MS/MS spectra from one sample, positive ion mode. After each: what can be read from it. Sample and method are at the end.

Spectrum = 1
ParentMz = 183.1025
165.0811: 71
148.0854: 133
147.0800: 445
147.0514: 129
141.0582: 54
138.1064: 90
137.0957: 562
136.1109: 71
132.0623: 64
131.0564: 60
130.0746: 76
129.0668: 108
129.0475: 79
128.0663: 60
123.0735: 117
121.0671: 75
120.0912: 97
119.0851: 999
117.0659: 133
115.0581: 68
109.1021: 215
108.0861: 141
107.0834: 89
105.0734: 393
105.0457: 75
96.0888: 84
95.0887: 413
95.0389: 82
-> Neutral losses: C2H2O3 to 109.1021. Assigned ions: 137.0957 C9H13O+, 119.0851 C9H11+. Likely formula C10H14O3 ([M+H]+, ion C10H15O3+). It comes off at 3.6 min.

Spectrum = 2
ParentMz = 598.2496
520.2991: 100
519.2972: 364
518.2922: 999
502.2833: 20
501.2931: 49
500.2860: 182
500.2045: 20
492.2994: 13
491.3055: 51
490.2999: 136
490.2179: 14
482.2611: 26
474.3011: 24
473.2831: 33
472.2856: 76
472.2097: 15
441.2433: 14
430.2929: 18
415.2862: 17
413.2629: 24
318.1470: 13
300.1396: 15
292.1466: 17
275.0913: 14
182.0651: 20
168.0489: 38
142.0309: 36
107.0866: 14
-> Tentatively 3-Sulfocholyltaurine, CC(CCC(=O)NCCS(=O)(=O)O)C1CCC2C3C(O)CC4CC(OS(=O)(=O)O)CCC4(C)C3CC(O)C12C or a related isomer (C26H45NO10S2, [M+H]+). Likely class: Steroids and steroid derivatives. What was isolated is the M+2 isotope of that ion. It comes off at 3.6 min.

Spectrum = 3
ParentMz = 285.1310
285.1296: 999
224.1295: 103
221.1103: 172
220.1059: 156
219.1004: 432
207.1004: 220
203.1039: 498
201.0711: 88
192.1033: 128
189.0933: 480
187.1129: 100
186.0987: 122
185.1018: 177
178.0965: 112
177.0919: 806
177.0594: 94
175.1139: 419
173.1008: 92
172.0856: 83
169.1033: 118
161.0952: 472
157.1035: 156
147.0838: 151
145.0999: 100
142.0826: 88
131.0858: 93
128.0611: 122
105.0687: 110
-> Neutral losses: C6H12O6 to 105.0687. Small ions: 131.0858 C10H11+. It comes off at 2.7 min.

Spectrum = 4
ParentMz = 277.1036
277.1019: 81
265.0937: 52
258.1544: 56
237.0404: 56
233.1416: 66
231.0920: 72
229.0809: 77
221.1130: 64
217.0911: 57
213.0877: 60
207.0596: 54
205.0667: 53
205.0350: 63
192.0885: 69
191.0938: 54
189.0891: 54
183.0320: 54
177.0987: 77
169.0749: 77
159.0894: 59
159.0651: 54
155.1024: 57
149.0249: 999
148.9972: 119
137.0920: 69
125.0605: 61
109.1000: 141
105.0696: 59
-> Unknown. It comes off at 3.5 min.

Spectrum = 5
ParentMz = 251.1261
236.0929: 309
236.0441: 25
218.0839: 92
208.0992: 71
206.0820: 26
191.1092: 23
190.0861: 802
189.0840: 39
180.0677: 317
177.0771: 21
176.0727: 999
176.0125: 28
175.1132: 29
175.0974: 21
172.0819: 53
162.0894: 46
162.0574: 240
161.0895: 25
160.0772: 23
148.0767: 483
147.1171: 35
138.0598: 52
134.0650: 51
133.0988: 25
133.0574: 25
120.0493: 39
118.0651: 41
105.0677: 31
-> Tentative composition C12H20NaO4+. Another ion of the same compound would help confirm this. Some main peaks are unassigned, so the spectrum may be mixed. It comes off at 3.3 min.

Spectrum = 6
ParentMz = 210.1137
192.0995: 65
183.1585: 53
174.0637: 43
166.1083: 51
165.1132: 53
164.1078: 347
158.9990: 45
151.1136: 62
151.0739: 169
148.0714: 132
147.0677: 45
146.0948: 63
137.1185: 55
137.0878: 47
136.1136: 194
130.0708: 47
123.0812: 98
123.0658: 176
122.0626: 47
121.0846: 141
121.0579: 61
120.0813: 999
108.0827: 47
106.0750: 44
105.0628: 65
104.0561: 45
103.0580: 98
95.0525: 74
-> Neutral losses: CH2O2 to 164.1078, C2H2O3 to 136.1136. Fragments: 164.1078 C10H14NO+, 151.0739 C9H11O2+, 120.0813 C8H10N+. Likely formula C11H15NO3 ([M+H]+, ion C11H16NO3+). It comes off at 3.7 min.

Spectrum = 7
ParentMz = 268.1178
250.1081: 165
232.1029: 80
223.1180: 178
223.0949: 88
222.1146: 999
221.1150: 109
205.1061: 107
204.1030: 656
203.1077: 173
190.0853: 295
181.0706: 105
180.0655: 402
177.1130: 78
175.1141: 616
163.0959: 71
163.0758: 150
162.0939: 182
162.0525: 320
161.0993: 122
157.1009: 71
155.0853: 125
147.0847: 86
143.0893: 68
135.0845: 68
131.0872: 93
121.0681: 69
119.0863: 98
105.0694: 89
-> Neutral losses: H2O to 250.1081, CH2O2 + H2O to 204.1030. Fragment formulas: 204.1030 C12H14NO2+, 180.0655 C9H10NO3+. Likely formula C13H17NO5 ([M+H]+, ion C13H18NO5+). It comes off at 3.5 min.

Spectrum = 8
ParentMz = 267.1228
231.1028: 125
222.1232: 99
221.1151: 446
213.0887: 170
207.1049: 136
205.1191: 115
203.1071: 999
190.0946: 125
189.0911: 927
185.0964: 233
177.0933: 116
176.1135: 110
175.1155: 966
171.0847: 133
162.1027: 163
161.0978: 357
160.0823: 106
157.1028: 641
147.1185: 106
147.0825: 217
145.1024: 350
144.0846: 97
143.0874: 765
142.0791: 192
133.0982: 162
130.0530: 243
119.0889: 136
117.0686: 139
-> Neutral losses: 2 H2O to 231.1028, CH2O2 + H2O to 203.1071. Tentative composition C14H19O5+. Another ion of the same compound would help confirm this. Some main peaks are unassigned, so the spectrum may be mixed. It comes off at 2.6 min.

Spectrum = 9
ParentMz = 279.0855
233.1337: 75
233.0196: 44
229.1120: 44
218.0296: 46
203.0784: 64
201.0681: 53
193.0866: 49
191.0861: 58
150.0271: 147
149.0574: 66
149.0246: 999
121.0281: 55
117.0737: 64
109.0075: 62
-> Tentative composition C10H16KN4O3+. Another ion of the same compound would help confirm this. It comes off at 2.0 min.

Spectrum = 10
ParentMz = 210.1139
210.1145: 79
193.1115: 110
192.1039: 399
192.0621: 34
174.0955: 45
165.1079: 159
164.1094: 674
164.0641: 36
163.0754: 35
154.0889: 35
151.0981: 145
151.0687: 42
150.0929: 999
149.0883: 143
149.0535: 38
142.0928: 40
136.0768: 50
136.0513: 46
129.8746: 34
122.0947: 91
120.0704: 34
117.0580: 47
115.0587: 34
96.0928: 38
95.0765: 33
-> Neutral losses: H2O to 192.1039, CH2O2 to 164.1094, C2H4O2 to 150.0929. Tentative formulas, best first: C8H20NO3S+ (score 0.13, explains 52%). It comes off at 0.9 min.

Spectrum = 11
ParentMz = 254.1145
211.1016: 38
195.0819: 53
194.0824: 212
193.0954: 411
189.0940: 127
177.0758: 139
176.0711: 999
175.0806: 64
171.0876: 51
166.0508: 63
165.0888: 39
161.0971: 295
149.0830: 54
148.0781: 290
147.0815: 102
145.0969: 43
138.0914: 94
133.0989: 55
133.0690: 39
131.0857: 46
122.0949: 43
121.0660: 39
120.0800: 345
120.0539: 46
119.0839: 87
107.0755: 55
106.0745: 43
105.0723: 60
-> Likely formula C16H15NO2 ([M+H]+, ion C16H16NO2+). This scan alone may not settle the call. It comes off at 2.8 min.
Candidates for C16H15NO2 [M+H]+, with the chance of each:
  CC(C(=O)O)c1ccc2c3ccccc3n(C)c2c1 (in silico), p=0.06
  2-methyl-3-[4-(pyridin-3-ylmethyl)phenyl]prop-2-enoic acid, CC(=Cc1ccc(Cc2cccnc2)cc1)C(=O)O, p=0.03
  2-(7-amino-9H-fluoren-2-yl)propanoic acid, CC(C(=O)O)c1ccc2c(c1)Cc1cc(N)ccc1-2, p=0.03
  not listed, p=0.88

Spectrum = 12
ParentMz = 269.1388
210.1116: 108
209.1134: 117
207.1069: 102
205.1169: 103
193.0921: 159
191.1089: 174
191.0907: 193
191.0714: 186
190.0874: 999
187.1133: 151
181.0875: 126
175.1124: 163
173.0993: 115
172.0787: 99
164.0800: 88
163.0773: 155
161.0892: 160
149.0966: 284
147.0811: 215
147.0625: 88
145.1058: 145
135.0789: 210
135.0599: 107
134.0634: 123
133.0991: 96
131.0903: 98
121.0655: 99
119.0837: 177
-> Tentative composition C14H21O5+. The call may need more than this one scan. Some main peaks are unassigned, so the spectrum may be mixed. It comes off at 3.1 min.

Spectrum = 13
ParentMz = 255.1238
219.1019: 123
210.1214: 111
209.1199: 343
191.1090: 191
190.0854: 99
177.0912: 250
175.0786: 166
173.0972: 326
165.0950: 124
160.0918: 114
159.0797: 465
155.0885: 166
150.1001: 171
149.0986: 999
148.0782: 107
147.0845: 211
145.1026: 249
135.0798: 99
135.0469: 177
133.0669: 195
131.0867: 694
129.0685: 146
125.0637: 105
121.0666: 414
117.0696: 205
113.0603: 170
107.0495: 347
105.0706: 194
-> Neutral losses: 2 H2O to 219.1019, CH2O2 to 209.1199, CH2O2 + H2O to 191.1090. Fragments: 159.0797 C11H11O+, 131.0867 C10H11+. Tentative composition C13H19O5+. It comes off at 3.5 min.

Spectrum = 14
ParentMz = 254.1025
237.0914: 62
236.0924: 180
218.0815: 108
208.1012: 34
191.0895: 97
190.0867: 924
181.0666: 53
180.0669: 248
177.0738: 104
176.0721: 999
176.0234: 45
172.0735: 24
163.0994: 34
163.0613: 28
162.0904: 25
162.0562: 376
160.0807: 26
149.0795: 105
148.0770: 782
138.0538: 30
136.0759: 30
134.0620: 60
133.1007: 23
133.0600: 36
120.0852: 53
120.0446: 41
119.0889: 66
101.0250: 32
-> Neutral losses: H2O to 236.0924, 2 H2O to 218.0815, CH2O2 + H2O to 190.0867. Main product ions: 190.0867 C11H12NO2+, 148.0770 C9H10NO+. Likely formula C12H15NO5 ([M+H]+, ion C12H16NO5+). It comes off at 3.3 min.
Candidates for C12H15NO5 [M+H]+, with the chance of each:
  CC1(C)OC(=O)c2c1ccn(CC(O)CO)c2=O, p=0.07
  Cc1[nH]cc(CCC(=O)O)c1C(=O)CCC(=O)O, p=0.04
  not listed, p=0.89

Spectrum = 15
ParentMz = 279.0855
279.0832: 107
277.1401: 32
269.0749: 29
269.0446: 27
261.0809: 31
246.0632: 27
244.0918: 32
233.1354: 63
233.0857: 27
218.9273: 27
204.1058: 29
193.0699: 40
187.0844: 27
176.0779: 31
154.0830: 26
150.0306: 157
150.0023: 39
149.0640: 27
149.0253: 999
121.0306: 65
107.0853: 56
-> Tentative composition C10H16KN4O3+. Another ion of the same compound would help confirm this. Some main peaks are unassigned, so the spectrum may be mixed. It comes off at 1.5 min.

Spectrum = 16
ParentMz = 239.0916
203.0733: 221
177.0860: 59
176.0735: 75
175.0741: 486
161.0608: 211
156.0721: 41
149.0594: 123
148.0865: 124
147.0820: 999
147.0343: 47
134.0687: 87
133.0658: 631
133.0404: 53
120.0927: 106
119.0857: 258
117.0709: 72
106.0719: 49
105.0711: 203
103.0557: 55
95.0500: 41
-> Fragment formulas: 175.0741 C11H11O2+, 133.0658 C9H9O+, 119.0857 C9H11+. Tentative composition C12H15O5+. It comes off at 2.1 min.

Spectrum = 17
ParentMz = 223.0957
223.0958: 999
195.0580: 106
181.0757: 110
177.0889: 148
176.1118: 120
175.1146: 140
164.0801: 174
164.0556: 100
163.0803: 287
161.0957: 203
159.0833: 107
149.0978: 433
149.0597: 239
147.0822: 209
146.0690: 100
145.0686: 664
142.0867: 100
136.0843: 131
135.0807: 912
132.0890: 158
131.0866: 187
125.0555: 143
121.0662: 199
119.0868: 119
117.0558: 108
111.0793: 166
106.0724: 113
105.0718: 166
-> Fragments: 161.0957 C11H13O+, 149.0597 C9H9O2+, 135.0807 C9H11O+, 131.0866 C10H11+, 121.0662 C8H9O+, 111.0793 C7H11O+. The ion is C12H15O4+. It comes off at 3.5 min.

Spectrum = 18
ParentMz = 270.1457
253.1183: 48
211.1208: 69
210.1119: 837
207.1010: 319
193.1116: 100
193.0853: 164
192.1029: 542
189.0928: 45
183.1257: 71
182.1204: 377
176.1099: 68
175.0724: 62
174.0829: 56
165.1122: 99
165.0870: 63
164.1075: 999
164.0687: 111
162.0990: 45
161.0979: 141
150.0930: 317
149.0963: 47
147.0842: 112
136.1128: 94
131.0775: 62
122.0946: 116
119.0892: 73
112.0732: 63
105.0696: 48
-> Fragments: 210.1119 C11H16NO3+, 193.0853 C11H13O3+, 192.1029 C11H14NO2+, 164.1075 C10H14NO+. Tentative composition C12H20N3O4+. It comes off at 1.5 min.

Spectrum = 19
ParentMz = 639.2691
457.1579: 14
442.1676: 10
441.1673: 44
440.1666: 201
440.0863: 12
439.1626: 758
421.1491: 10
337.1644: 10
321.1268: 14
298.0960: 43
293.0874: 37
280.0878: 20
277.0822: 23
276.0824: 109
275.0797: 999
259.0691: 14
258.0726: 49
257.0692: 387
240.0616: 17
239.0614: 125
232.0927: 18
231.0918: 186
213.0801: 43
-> Tentative composition C29H48KN2O9S+. Another ion of the same compound would help confirm this. It comes off at 3.6 min.

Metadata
Source given for the study: animalia
MS platform: maXis
Preparation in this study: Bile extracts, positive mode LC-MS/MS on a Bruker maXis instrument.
Material: bile
Method: positive mode LC-MS/MS, maXis
Study: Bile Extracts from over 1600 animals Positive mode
